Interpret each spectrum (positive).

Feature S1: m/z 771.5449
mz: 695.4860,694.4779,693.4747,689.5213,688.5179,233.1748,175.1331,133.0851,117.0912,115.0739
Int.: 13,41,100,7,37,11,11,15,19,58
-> Low-mass fragments fit 133.0851 C6H13O3+, 117.0912 C6H13O2+. RT = 5.8 min

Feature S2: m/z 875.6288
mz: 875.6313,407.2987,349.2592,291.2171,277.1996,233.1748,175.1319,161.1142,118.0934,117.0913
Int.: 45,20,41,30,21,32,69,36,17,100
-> No annotation. RT = 5.9 min

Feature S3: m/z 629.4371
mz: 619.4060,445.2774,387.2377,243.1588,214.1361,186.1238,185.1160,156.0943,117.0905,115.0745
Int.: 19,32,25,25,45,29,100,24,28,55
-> Low-mass fragments fit 117.0905 C6H13O2+. RT = 7.6 min
